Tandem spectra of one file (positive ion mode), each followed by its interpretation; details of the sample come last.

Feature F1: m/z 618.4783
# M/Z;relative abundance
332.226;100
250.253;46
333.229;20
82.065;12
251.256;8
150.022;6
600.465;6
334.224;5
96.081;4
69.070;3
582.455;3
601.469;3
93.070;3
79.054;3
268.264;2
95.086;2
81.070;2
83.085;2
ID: Tentatively Flavocristamide A, CC(C)CCCCCCCCCC=CC(O)C(CS(=O)(=O)O)NC(=O)CC(O)CCCCCCCCCCCC(C)C or a related isomer (C34H67NO6S, [M+H]+). (p = 0.62). Retention time: 19.0 min.
Peak formulas, by exact mass: 82.065 C5H8N+ | 150.022 C4H8NO3S+ | 250.253 C17H32N+ | 332.226 C17H34NO3S+ | 600.465 C34H66NO5S+ (H2O lost)
Structure candidates for C34H67NO6S [M+H]+, most likely first: Flavocristamide A, CC(C)CCCCCCCCCC=CC(O)C(CS(=O)(=O)O)NC(=O)CC(O)CCCCCCCCCCCC(C)C: 0.62 | CCCCCCCCCCCCC=CC(O)C(CS(=O)(=O)O)NC(=O)C(O)CCCCCCCCCCCCCCC: 0.09 | something else: 0.29

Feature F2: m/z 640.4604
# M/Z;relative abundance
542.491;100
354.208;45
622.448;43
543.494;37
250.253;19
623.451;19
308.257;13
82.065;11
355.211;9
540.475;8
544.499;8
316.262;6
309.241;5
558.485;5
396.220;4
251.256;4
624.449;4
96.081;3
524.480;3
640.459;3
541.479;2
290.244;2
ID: Likely Flavocristamide A, CC(C)CCCCCCCCCC=CC(O)C(CS(=O)(=O)O)NC(=O)CC(O)CCCCCCCCCCCC(C)C or a close isomer (C34H67NO6S, [M+Na]+). (p = 0.76). Retention time: 19.0 min.
Peak formulas, by exact mass: 82.065 C5H8N+ | 250.253 C17H32N+ | 309.241 C17H34NaO3+ | 354.208 C17H33NNaO3S+ | 396.220 C19H35NNaO4S+ | 542.491 C34H65NNaO2+ (H2O4S lost) | 558.485 C34H65NNaO3+ (H2O3S lost) | 622.448 C34H65NNaO5S+ (H2O lost) | 640.459 precursor
Structure candidates for C34H67NO6S [M+Na]+, most likely first: Flavocristamide A, CC(C)CCCCCCCCCC=CC(O)C(CS(=O)(=O)O)NC(=O)CC(O)CCCCCCCCCCCC(C)C: 0.76 | something else: 0.24

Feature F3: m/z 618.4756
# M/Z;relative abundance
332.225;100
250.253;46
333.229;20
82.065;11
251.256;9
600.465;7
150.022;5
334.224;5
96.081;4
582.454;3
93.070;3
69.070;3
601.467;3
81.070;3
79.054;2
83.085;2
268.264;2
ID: Tentatively Flavocristamide A, CC(C)CCCCCCCCCC=CC(O)C(CS(=O)(=O)O)NC(=O)CC(O)CCCCCCCCCCCC(C)C or a related isomer (C34H67NO6S, [M+H]+). (p = 0.62). Retention time: 19.0 min.
Peak formulas, by exact mass: 82.065 C5H8N+ | 150.022 C4H8NO3S+ | 250.253 C17H32N+ | 332.225 C17H34NO3S+ | 334.224 C16H32NO6+ | 600.465 C34H66NO5S+ (H2O lost)
Structure candidates for C34H67NO6S [M+H]+, most likely first: Flavocristamide A, CC(C)CCCCCCCCCC=CC(O)C(CS(=O)(=O)O)NC(=O)CC(O)CCCCCCCCCCCC(C)C: 0.62 | CCCCCCCCCCCCC=CC(O)C(CS(=O)(=O)O)NC(=O)C(O)CCCCCCCCCCCCCCC: 0.09 | something else: 0.29

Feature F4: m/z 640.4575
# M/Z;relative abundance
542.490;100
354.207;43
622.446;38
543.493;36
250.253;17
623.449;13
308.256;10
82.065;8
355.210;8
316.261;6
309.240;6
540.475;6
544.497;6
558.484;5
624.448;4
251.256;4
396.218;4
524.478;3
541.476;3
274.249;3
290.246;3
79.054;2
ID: Likely Flavocristamide A, CC(C)CCCCCCCCCC=CC(O)C(CS(=O)(=O)O)NC(=O)CC(O)CCCCCCCCCCCC(C)C or a close isomer (C34H67NO6S, [M+Na]+). Class: Fatty Acyls. (p = 0.76). Retention time: 19.0 min.
Peak formulas, by exact mass: 82.065 C5H8N+ | 250.253 C17H32N+ | 308.256 C17H35NNaO2+ | 309.240 C17H34NaO3+ | 316.261 C19H35NNaO+ | 354.207 C17H33NNaO3S+ | 542.490 C34H65NNaO2+ (H2O4S lost) | 558.484 C34H65NNaO3+ (H2O3S lost) | 622.446 C34H65NNaO5S+ (H2O lost)
Structure candidates for C34H67NO6S [M+Na]+, most likely first: Flavocristamide A, CC(C)CCCCCCCCCC=CC(O)C(CS(=O)(=O)O)NC(=O)CC(O)CCCCCCCCCCCC(C)C: 0.76 | something else: 0.24

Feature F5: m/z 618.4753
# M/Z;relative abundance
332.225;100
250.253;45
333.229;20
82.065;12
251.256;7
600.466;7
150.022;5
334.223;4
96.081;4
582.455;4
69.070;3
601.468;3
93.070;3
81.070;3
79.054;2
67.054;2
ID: Tentatively Flavocristamide A, CC(C)CCCCCCCCCC=CC(O)C(CS(=O)(=O)O)NC(=O)CC(O)CCCCCCCCCCCC(C)C or a related isomer (C34H67NO6S, [M+H]+). (p = 0.62). Retention time: 19.1 min.
Peak formulas, by exact mass: 82.065 C5H8N+ | 150.022 C4H8NO3S+ | 250.253 C17H32N+ | 332.225 C17H34NO3S+ | 334.223 C16H32NO6+ | 600.466 C34H66NO5S+ (H2O lost)
Structure candidates for C34H67NO6S [M+H]+, most likely first: Flavocristamide A, CC(C)CCCCCCCCCC=CC(O)C(CS(=O)(=O)O)NC(=O)CC(O)CCCCCCCCCCCC(C)C: 0.62 | CCCCCCCCCCCCC=CC(O)C(CS(=O)(=O)O)NC(=O)C(O)CCCCCCCCCCCCCCC: 0.09 | something else: 0.29

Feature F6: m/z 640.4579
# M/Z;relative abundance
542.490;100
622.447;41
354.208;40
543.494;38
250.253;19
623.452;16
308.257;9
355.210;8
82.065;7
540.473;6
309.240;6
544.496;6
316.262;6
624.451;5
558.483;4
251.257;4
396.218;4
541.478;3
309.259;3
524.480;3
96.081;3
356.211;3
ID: Likely Flavocristamide A, CC(C)CCCCCCCCCC=CC(O)C(CS(=O)(=O)O)NC(=O)CC(O)CCCCCCCCCCCC(C)C or a close isomer (C34H67NO6S, [M+Na]+). Class: Fatty Acyls. (p = 0.76). Retention time: 19.1 min.
Peak formulas, by exact mass: 82.065 C5H8N+ | 250.253 C17H32N+ | 309.240 C17H34NaO3+ | 316.262 C19H35NNaO+ | 354.208 C17H33NNaO3S+ | 542.490 C34H65NNaO2+ (H2O4S lost) | 622.447 C34H65NNaO5S+ (H2O lost)
Structure candidates for C34H67NO6S [M+Na]+, most likely first: Flavocristamide A, CC(C)CCCCCCCCCC=CC(O)C(CS(=O)(=O)O)NC(=O)CC(O)CCCCCCCCCCCC(C)C: 0.76 | something else: 0.24

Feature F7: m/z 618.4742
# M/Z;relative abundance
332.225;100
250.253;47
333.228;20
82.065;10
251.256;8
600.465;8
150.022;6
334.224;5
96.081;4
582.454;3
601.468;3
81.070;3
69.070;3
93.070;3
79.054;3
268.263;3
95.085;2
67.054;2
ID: Tentatively Flavocristamide A, CC(C)CCCCCCCCCC=CC(O)C(CS(=O)(=O)O)NC(=O)CC(O)CCCCCCCCCCCC(C)C or a related isomer (C34H67NO6S, [M+H]+). (p = 0.62). Retention time: 19.1 min.
Peak formulas, by exact mass: 82.065 C5H8N+ | 150.022 C4H8NO3S+ | 250.253 C17H32N+ | 332.225 C17H34NO3S+ | 600.465 C34H66NO5S+ (H2O lost)
Structure candidates for C34H67NO6S [M+H]+, most likely first: Flavocristamide A, CC(C)CCCCCCCCCC=CC(O)C(CS(=O)(=O)O)NC(=O)CC(O)CCCCCCCCCCCC(C)C: 0.62 | CCCCCCCCCCCCC=CC(O)C(CS(=O)(=O)O)NC(=O)C(O)CCCCCCCCCCCCCCC: 0.09 | something else: 0.29

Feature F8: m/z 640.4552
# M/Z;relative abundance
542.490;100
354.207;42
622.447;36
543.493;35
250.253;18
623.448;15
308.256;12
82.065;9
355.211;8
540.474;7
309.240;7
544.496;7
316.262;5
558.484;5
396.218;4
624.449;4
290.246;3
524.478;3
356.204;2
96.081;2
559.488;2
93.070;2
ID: Likely Flavocristamide A, CC(C)CCCCCCCCCC=CC(O)C(CS(=O)(=O)O)NC(=O)CC(O)CCCCCCCCCCCC(C)C or a close isomer (C34H67NO6S, [M+Na]+). (p = 0.76). Retention time: 19.1 min.
Peak formulas, by exact mass: 82.065 C5H8N+ | 250.253 C17H32N+ | 308.256 C17H35NNaO2+ | 309.240 C17H34NaO3+ | 354.207 C17H33NNaO3S+ | 542.490 C34H65NNaO2+ (H2O4S lost) | 558.484 C34H65NNaO3+ (H2O3S lost) | 622.447 C34H65NNaO5S+ (H2O lost)
Structure candidates for C34H67NO6S [M+Na]+, most likely first: Flavocristamide A, CC(C)CCCCCCCCCC=CC(O)C(CS(=O)(=O)O)NC(=O)CC(O)CCCCCCCCCCCC(C)C: 0.76 | something else: 0.24

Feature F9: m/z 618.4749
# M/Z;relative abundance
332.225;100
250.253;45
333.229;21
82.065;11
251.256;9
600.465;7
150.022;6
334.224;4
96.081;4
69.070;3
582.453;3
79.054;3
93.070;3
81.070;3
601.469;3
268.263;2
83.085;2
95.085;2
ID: Tentatively Flavocristamide A, CC(C)CCCCCCCCCC=CC(O)C(CS(=O)(=O)O)NC(=O)CC(O)CCCCCCCCCCCC(C)C or a related isomer (C34H67NO6S, [M+H]+). (p = 0.62). Retention time: 19.1 min.
Peak formulas, by exact mass: 82.065 C5H8N+ | 150.022 C4H8NO3S+ | 250.253 C17H32N+ | 332.225 C17H34NO3S+ | 334.224 C16H32NO6+ | 600.465 C34H66NO5S+ (H2O lost)
Structure candidates for C34H67NO6S [M+H]+, most likely first: Flavocristamide A, CC(C)CCCCCCCCCC=CC(O)C(CS(=O)(=O)O)NC(=O)CC(O)CCCCCCCCCCCC(C)C: 0.62 | CCCCCCCCCCCCC=CC(O)C(CS(=O)(=O)O)NC(=O)C(O)CCCCCCCCCCCCCCC: 0.09 | something else: 0.29

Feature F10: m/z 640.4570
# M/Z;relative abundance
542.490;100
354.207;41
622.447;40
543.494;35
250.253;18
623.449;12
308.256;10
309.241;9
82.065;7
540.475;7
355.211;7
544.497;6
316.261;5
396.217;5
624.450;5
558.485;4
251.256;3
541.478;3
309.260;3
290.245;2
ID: Likely Flavocristamide A, CC(C)CCCCCCCCCC=CC(O)C(CS(=O)(=O)O)NC(=O)CC(O)CCCCCCCCCCCC(C)C or a close isomer (C34H67NO6S, [M+Na]+). (p = 0.76). Retention time: 19.1 min.
Peak formulas, by exact mass: 82.065 C5H8N+ | 250.253 C17H32N+ | 308.256 C17H35NNaO2+ | 309.241 C17H34NaO3+ | 316.261 C19H35NNaO+ | 354.207 C17H33NNaO3S+ | 396.217 C19H35NNaO4S+ | 542.490 C34H65NNaO2+ (H2O4S lost) | 558.485 C34H65NNaO3+ (H2O3S lost) | 622.447 C34H65NNaO5S+ (H2O lost)
Structure candidates for C34H67NO6S [M+Na]+, most likely first: Flavocristamide A, CC(C)CCCCCCCCCC=CC(O)C(CS(=O)(=O)O)NC(=O)CC(O)CCCCCCCCCCCC(C)C: 0.76 | something else: 0.24

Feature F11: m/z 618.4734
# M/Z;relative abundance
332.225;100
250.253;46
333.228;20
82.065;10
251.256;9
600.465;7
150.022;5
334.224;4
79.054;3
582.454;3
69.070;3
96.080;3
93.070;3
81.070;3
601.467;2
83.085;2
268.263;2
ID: Tentatively Flavocristamide A, CC(C)CCCCCCCCCC=CC(O)C(CS(=O)(=O)O)NC(=O)CC(O)CCCCCCCCCCCC(C)C or a related isomer (C34H67NO6S, [M+H]+). Class: Fatty Acyls. (p = 0.62). Retention time: 19.1 min.
Peak formulas, by exact mass: 82.065 C5H8N+ | 150.022 C4H8NO3S+ | 250.253 C17H32N+ | 332.225 C17H34NO3S+ | 334.224 C16H32NO6+ | 600.465 C34H66NO5S+ (H2O lost)
Structure candidates for C34H67NO6S [M+H]+, most likely first: Flavocristamide A, CC(C)CCCCCCCCCC=CC(O)C(CS(=O)(=O)O)NC(=O)CC(O)CCCCCCCCCCCC(C)C: 0.62 | CCCCCCCCCCCCC=CC(O)C(CS(=O)(=O)O)NC(=O)C(O)CCCCCCCCCCCCCCC: 0.09 | something else: 0.29

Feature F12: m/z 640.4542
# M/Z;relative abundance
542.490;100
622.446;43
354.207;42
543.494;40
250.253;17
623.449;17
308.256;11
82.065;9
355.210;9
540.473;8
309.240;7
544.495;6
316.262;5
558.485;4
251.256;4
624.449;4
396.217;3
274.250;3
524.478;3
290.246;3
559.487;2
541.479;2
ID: Likely Flavocristamide A, CC(C)CCCCCCCCCC=CC(O)C(CS(=O)(=O)O)NC(=O)CC(O)CCCCCCCCCCCC(C)C or a close isomer (C34H67NO6S, [M+Na]+). Class: Fatty Acyls. (p = 0.76). Retention time: 19.2 min.
Peak formulas, by exact mass: 82.065 C5H8N+ | 250.253 C17H32N+ | 308.256 C17H35NNaO2+ | 309.240 C17H34NaO3+ | 316.262 C19H35NNaO+ | 354.207 C17H33NNaO3S+ | 542.490 C34H65NNaO2+ (H2O4S lost) | 558.485 C34H65NNaO3+ (H2O3S lost) | 622.446 C34H65NNaO5S+ (H2O lost)
Structure candidates for C34H67NO6S [M+Na]+, most likely first: Flavocristamide A, CC(C)CCCCCCCCCC=CC(O)C(CS(=O)(=O)O)NC(=O)CC(O)CCCCCCCCCCCC(C)C: 0.76 | something else: 0.24

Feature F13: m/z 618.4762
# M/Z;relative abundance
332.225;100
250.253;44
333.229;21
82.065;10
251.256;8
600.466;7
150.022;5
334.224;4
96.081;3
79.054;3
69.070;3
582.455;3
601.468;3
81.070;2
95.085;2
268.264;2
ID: Tentatively Flavocristamide A, CC(C)CCCCCCCCCC=CC(O)C(CS(=O)(=O)O)NC(=O)CC(O)CCCCCCCCCCCC(C)C or a related isomer (C34H67NO6S, [M+H]+). Class: Fatty Acyls. (p = 0.62). Retention time: 19.2 min.
Peak formulas, by exact mass: 82.065 C5H8N+ | 150.022 C4H8NO3S+ | 250.253 C17H32N+ | 332.225 C17H34NO3S+ | 334.224 C16H32NO6+ | 600.466 C34H66NO5S+ (H2O lost)
Structure candidates for C34H67NO6S [M+H]+, most likely first: Flavocristamide A, CC(C)CCCCCCCCCC=CC(O)C(CS(=O)(=O)O)NC(=O)CC(O)CCCCCCCCCCCC(C)C: 0.62 | CCCCCCCCCCCCC=CC(O)C(CS(=O)(=O)O)NC(=O)C(O)CCCCCCCCCCCCCCC: 0.09 | something else: 0.29

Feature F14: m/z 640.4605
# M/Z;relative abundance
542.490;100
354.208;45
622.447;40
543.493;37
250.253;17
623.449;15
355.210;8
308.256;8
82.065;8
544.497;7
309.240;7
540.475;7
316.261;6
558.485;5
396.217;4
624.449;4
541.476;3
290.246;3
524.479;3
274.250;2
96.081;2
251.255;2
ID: Likely Flavocristamide A, CC(C)CCCCCCCCCC=CC(O)C(CS(=O)(=O)O)NC(=O)CC(O)CCCCCCCCCCCC(C)C or a close isomer (C34H67NO6S, [M+Na]+). (p = 0.76). Retention time: 19.2 min.
Peak formulas, by exact mass: 82.065 C5H8N+ | 250.253 C17H32N+ | 308.256 C17H35NNaO2+ | 309.240 C17H34NaO3+ | 316.261 C19H35NNaO+ | 354.208 C17H33NNaO3S+ | 542.490 C34H65NNaO2+ (H2O4S lost) | 558.485 C34H65NNaO3+ (H2O3S lost) | 622.447 C34H65NNaO5S+ (H2O lost)
Structure candidates for C34H67NO6S [M+Na]+, most likely first: Flavocristamide A, CC(C)CCCCCCCCCC=CC(O)C(CS(=O)(=O)O)NC(=O)CC(O)CCCCCCCCCCCC(C)C: 0.76 | something else: 0.24

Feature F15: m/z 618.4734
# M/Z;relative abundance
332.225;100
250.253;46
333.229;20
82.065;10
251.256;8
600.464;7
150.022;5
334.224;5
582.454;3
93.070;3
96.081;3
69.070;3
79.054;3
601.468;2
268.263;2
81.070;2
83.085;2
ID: Tentatively Flavocristamide A, CC(C)CCCCCCCCCC=CC(O)C(CS(=O)(=O)O)NC(=O)CC(O)CCCCCCCCCCCC(C)C or a related isomer (C34H67NO6S, [M+H]+). (p = 0.62). Retention time: 19.2 min.
Peak formulas, by exact mass: 82.065 C5H8N+ | 150.022 C4H8NO3S+ | 250.253 C17H32N+ | 332.225 C17H34NO3S+ | 334.224 C16H32NO6+ | 600.464 C34H66NO5S+ (H2O lost)
Structure candidates for C34H67NO6S [M+H]+, most likely first: Flavocristamide A, CC(C)CCCCCCCCCC=CC(O)C(CS(=O)(=O)O)NC(=O)CC(O)CCCCCCCCCCCC(C)C: 0.62 | CCCCCCCCCCCCC=CC(O)C(CS(=O)(=O)O)NC(=O)C(O)CCCCCCCCCCCCCCC: 0.09 | something else: 0.29

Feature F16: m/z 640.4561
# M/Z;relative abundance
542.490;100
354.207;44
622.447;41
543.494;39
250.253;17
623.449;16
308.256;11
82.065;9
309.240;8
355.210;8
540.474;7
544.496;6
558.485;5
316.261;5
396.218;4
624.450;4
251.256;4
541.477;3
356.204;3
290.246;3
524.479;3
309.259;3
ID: Likely Flavocristamide A, CC(C)CCCCCCCCCC=CC(O)C(CS(=O)(=O)O)NC(=O)CC(O)CCCCCCCCCCCC(C)C or a close isomer (C34H67NO6S, [M+Na]+). (p = 0.76). Retention time: 19.3 min.
Peak formulas, by exact mass: 82.065 C5H8N+ | 250.253 C17H32N+ | 308.256 C17H35NNaO2+ | 309.240 C17H34NaO3+ | 316.261 C19H35NNaO+ | 354.207 C17H33NNaO3S+ | 396.218 C19H35NNaO4S+ | 542.490 C34H65NNaO2+ (H2O4S lost) | 558.485 C34H65NNaO3+ (H2O3S lost) | 622.447 C34H65NNaO5S+ (H2O lost)
Structure candidates for C34H67NO6S [M+Na]+, most likely first: Flavocristamide A, CC(C)CCCCCCCCCC=CC(O)C(CS(=O)(=O)O)NC(=O)CC(O)CCCCCCCCCCCC(C)C: 0.76 | something else: 0.24

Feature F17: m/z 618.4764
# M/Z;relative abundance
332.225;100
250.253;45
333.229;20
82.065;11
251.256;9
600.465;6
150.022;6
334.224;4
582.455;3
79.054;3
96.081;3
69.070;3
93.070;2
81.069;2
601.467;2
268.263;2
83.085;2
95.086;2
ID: Tentatively Flavocristamide A, CC(C)CCCCCCCCCC=CC(O)C(CS(=O)(=O)O)NC(=O)CC(O)CCCCCCCCCCCC(C)C or a related isomer (C34H67NO6S, [M+H]+). Class: Fatty Acyls. (p = 0.62). Retention time: 19.3 min.
Peak formulas, by exact mass: 82.065 C5H8N+ | 150.022 C4H8NO3S+ | 250.253 C17H32N+ | 332.225 C17H34NO3S+ | 334.224 C16H32NO6+ | 600.465 C34H66NO5S+ (H2O lost)
Structure candidates for C34H67NO6S [M+H]+, most likely first: Flavocristamide A, CC(C)CCCCCCCCCC=CC(O)C(CS(=O)(=O)O)NC(=O)CC(O)CCCCCCCCCCCC(C)C: 0.62 | CCCCCCCCCCCCC=CC(O)C(CS(=O)(=O)O)NC(=O)C(O)CCCCCCCCCCCCCCC: 0.09 | something else: 0.29

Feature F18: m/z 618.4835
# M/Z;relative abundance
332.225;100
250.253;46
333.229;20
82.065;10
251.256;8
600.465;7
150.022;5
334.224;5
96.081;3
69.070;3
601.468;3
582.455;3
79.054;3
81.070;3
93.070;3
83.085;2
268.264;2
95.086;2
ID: Probably CerP 34:1;O2, C34H68NO6P, as [M+H]+. (p = 0.75). Retention time: 19.3 min.
Peak formulas, by exact mass: 82.065 C5H8N+ | 250.253 C17H32N+

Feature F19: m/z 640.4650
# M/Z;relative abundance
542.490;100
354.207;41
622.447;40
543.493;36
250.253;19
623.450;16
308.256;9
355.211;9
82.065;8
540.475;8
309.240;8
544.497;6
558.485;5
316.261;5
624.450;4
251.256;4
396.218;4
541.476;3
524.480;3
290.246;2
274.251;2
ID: Ion formula probably C34H68NNaO6P+. This ion alone may not settle the call. Retention time: 19.3 min.

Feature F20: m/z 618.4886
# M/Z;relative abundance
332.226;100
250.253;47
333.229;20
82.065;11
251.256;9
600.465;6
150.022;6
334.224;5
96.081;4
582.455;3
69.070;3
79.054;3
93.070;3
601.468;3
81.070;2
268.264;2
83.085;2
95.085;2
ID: Probably CerP 34:1;O2, C34H68NO6P, as [M+H]+. (p = 0.75). Retention time: 19.5 min.
Peak formulas, by exact mass: 82.065 C5H8N+ | 250.253 C17H32N+

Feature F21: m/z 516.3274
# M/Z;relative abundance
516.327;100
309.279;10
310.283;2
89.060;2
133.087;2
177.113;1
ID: Small ions: 133.087 C6H13O3+, 89.060 C4H9O2+. Possible markers: 133.087 (polyethylene glycol unit), 89.060 (polyethylene glycol unit). No confident formula. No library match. Retention time: 20.0 min.

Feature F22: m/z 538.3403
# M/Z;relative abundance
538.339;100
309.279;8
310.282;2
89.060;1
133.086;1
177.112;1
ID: Small ions: 133.086 C6H13O3+, 89.060 C4H9O2+. Possible markers: 133.086 (polyethylene glycol unit), 89.060 (polyethylene glycol unit). No confident formula. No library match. Retention time: 20.0 min.

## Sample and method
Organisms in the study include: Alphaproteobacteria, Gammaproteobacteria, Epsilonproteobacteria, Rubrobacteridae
MS platform: maXis
Material: bacterial cells
Method: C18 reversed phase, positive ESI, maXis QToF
Extract: acetone extract of biomass
Title: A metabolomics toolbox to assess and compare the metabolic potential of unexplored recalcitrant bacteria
